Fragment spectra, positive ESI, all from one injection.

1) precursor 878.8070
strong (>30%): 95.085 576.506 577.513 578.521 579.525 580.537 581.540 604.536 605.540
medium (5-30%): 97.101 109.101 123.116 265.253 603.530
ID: Tentative composition C55H106NO6+. The selected precursor is its M+2 isotope peak. Retention time: 71.3 min.

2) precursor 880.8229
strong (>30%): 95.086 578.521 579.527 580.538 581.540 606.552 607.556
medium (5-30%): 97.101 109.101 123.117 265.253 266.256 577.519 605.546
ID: By mass alone: 123.117 C9H15+, 109.101 C8H13+, 97.101 C7H13+, 95.086 C7H11+. Retention time: 71.9 min.

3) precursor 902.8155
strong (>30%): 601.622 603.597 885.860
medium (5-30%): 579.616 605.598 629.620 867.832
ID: Ion formula C57H108NO6+; adduct and structure open. Retention time: 71.4 min.

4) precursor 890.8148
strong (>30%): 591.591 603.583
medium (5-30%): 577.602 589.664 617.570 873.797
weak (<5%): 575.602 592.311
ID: Ion formula C56H108NO6+; adduct and structure open. This scan alone may not settle the call. Retention time: 71.2 min.

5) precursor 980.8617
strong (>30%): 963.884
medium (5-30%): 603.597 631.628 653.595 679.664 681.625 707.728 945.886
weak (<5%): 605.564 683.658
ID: Ion formula C63H114NO6+; adduct and structure open. This scan alone may not settle the call. Much of the strong signal is not assigned to this ion. Retention time: 71.5 min.

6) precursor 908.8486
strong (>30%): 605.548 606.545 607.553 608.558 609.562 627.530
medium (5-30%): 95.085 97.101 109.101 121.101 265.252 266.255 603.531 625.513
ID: By mass alone: 121.101 C9H13+, 109.101 C8H13+, 97.101 C7H13+, 95.085 C7H11+. Retention time: 71.7 min.

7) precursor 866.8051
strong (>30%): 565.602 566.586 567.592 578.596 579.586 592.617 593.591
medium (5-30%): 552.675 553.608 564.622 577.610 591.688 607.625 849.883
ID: Tentative composition C54H106NO6+. The selected precursor is its M+2 isotope peak. Retention time: 71.3 min.

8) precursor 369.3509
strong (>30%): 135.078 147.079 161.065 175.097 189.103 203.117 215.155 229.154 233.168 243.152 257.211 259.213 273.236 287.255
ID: Ion formula C27H45+; adduct and structure open. This scan alone may not settle the call. Much of the strong signal is not assigned to this ion. Retention time: 71.6 min.

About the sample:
Sample origin: Mus musculus
MS platform: LTQ Orbitrap Velos Pro
Treatment: mock inoculation (PBS)
Time: 7 days
Material: lung
Method: lipidomics LC-MS/MS positive mode, LTQ Orbitrap Velos Pro
Project: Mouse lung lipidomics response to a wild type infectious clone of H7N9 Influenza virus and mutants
